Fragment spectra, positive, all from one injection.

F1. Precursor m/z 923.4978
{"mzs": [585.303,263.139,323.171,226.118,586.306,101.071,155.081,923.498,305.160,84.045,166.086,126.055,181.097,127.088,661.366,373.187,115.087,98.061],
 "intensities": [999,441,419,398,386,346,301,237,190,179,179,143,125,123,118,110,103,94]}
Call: Peaks explained: 263.139 C14H19N2O3+, 226.118 C10H16N3O3+, 155.081 C7H11N2O2+, 101.071 C4H9N2O+. Ion C45H67N10O11+, likely [M+H]+ of C45H66N10O11; structure open. tR 167 s.

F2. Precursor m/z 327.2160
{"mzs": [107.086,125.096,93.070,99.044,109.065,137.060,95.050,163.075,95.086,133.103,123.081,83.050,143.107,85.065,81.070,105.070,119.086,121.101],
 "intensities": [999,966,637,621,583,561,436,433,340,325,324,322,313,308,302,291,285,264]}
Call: Fragments with one fitting formula: 107.086 C8H11+, 99.044 C5H7O2+, 93.070 C7H9+. Formula: undetermined. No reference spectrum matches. tR 179 s.

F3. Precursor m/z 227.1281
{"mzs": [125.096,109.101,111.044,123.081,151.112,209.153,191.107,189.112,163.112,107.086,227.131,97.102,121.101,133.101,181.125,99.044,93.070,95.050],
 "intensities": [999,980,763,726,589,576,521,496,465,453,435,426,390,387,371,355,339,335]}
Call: Losses from the precursor: 2 H2O to 191.107, CH2O2 + H2O to 163.112. Ion formula C12H19O4+; adduct and structure open. This scan alone may not settle the call. tR 184 s.

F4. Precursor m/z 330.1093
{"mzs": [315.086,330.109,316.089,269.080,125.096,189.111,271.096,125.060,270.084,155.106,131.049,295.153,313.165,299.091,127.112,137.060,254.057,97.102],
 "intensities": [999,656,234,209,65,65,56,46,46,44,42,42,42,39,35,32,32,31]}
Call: Likely metal adduct ion. tR 198 s.

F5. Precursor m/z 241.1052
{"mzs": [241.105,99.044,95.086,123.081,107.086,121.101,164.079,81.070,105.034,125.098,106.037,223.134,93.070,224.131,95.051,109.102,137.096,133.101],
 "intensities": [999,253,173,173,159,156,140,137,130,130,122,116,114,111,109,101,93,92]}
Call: Fragments with one fitting formula: 99.044 C5H7O2+, 95.086 C7H11+, 81.070 C6H9+. Formula: undetermined. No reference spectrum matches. tR 215 s.

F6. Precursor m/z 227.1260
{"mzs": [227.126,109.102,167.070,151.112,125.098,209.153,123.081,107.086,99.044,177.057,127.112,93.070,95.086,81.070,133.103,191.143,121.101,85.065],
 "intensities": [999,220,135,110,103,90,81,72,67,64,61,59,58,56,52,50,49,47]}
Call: Best ion formula, uncertain: C10H20NaO4+. This spectrum alone may not be enough to confirm it. tR 220 s.

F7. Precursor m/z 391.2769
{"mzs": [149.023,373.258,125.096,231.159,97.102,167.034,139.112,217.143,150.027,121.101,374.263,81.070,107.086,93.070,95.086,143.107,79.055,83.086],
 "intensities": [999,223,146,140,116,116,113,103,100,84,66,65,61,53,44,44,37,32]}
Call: Fragments with one fitting formula: 139.112 C9H15O+, 97.102 C7H13+, 81.070 C6H9+. Formula: undetermined. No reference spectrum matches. tR 233 s.

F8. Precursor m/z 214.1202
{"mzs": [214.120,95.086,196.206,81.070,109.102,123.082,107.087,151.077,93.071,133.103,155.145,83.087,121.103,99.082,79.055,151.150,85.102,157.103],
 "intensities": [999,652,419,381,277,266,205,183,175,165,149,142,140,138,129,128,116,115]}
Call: Ion formula C12H17NNaO+; adduct and structure open. This ion alone may not settle the call. tR 235 s.

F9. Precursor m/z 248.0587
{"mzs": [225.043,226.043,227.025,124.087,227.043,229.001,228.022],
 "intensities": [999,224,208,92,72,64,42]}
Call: Likely siloxane background ion. tR 247 s.

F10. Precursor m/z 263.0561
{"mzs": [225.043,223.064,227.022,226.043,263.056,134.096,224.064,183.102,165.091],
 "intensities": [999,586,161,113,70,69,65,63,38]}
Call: Likely siloxane background ion. tR 247 s.

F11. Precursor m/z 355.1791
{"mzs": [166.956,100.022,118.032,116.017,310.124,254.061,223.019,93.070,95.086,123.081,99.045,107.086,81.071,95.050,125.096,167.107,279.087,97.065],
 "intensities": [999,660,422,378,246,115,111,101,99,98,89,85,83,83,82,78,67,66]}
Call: Fragments with one fitting formula: 99.045 C5H7O2+, 95.086 C7H11+, 93.070 C7H9+. Formula: undetermined. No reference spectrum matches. tR 251 s.

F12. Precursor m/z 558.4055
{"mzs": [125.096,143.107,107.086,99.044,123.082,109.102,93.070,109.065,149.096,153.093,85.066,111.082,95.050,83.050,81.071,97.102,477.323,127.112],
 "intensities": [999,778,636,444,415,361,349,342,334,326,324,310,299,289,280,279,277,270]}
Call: Fragments with one fitting formula: 143.107 C8H15O2+, 107.086 C8H11+, 99.044 C5H7O2+. Formula: undetermined. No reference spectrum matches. tR 257 s.

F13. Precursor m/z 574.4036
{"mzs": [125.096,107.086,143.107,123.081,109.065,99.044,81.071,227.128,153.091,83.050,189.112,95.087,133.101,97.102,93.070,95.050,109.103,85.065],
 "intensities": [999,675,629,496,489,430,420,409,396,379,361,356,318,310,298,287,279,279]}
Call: Fragments with one fitting formula: 109.065 C7H9O+, 107.086 C8H11+, 99.044 C5H7O2+. Formula: undetermined. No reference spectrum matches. tR 257 s.

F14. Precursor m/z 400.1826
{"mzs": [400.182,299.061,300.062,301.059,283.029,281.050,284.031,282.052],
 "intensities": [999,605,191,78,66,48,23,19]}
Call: Likely siloxane background ion. tR 259 s.

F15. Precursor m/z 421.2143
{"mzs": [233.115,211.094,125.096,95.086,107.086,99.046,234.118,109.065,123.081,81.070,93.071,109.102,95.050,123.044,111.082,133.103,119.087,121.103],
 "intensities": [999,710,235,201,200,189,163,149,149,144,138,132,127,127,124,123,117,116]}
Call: Fragments with one fitting formula: 109.065 C7H9O+, 107.086 C8H11+, 95.086 C7H11+. Formula: undetermined. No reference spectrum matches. tR 259 s.

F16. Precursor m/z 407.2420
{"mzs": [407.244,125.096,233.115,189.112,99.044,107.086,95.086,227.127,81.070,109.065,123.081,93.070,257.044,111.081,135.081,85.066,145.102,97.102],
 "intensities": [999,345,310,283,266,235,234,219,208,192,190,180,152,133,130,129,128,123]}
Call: Fragments with one fitting formula: 107.086 C8H11+, 99.044 C5H7O2+, 95.086 C7H11+. Formula: undetermined. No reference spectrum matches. tR 264 s.

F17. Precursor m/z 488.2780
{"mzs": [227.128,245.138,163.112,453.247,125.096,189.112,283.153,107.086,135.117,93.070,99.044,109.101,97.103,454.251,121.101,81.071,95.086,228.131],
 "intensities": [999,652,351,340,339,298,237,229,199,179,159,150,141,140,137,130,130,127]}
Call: Fragments with one fitting formula: 135.117 C10H15+, 107.086 C8H11+, 93.070 C7H9+. Formula: undetermined. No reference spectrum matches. tR 265 s.

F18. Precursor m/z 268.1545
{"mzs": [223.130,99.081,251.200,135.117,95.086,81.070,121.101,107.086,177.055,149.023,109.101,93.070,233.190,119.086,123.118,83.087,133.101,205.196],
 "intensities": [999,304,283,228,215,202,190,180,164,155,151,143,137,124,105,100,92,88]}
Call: Fragments: 135.117 C10H15+, 109.101 C8H13+, 107.086 C8H11+, 99.081 C6H11O+, 95.086 C7H11+, 81.070 C6H9+. Ion C14H22NO4+, likely [M+NH4]+ of C14H18O4; structure open. Much of the strong signal is not assigned to this ion. tR 266 s.

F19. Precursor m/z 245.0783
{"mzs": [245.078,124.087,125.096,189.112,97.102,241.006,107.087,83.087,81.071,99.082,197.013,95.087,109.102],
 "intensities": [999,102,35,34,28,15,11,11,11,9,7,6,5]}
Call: Ion formula C12H14NaO4+; adduct and structure open. This ion alone may not settle the call. tR 267 s.

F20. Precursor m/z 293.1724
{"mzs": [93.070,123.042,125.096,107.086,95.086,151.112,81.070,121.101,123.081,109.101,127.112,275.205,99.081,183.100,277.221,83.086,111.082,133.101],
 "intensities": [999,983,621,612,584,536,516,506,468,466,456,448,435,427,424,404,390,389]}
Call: Fragments with one fitting formula: 107.086 C8H11+, 95.086 C7H11+, 93.070 C7H9+. Formula: undetermined. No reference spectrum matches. tR 267 s.

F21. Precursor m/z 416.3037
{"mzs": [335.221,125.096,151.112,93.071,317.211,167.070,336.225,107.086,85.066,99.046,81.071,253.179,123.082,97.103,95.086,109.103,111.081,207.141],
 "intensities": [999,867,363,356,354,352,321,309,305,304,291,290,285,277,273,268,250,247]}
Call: Fragments with one fitting formula: 151.112 C10H15O+, 107.086 C8H11+, 81.071 C6H9+. Formula: undetermined. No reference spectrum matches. tR 270 s.

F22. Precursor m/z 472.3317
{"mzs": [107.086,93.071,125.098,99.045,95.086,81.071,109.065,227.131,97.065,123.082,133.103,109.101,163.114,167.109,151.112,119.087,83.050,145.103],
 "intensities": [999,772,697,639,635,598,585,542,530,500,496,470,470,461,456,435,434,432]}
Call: Fragments with one fitting formula: 107.086 C8H11+, 99.045 C5H7O2+, 95.086 C7H11+. Formula: undetermined. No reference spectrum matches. tR 270 s.

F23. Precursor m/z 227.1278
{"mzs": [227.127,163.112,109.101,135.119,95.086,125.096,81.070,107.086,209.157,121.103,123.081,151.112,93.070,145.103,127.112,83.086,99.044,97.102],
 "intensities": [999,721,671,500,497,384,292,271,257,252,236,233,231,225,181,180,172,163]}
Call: Losses from the precursor: CH2O2 + H2O to 163.112, C5H8O4 to 95.086, C6H10O4 to 81.070. Fragment formulas: 163.112 C11H15O+, 109.101 C8H13+, 95.086 C7H11+. Ion C12H19O4+, likely [M+H]+ of C12H18O4; structure open. tR 282 s.

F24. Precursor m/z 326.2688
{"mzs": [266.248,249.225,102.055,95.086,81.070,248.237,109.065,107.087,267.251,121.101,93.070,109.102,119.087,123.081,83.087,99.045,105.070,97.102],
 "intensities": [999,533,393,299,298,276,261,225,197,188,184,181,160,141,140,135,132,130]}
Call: Losses from the precursor: C2H4O2 to 266.248. Peaks explained: 266.248 C17H32NO+, 102.055 C4H8NO2+, 95.086 C7H11+. Ion C19H36NO3+, likely [M+H]+ of C19H35NO3; structure open. tR 286 s.

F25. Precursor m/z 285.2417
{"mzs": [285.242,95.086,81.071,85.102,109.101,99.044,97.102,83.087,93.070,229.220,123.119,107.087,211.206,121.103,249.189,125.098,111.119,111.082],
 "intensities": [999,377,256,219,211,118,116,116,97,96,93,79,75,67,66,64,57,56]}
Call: Assigned ions: 109.101 C8H13+, 99.044 C5H7O2+, 97.102 C7H13+, 95.086 C7H11+, 85.102 C6H13+, 81.071 C6H9+. A weak lead: MG 14:0, C17H34O4, [M+H-H2O]+. tR 289 s.

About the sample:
Sample origin: Homo sapiens
Acquired on: Q Exactive
Sample metadata: material: skin swab
Data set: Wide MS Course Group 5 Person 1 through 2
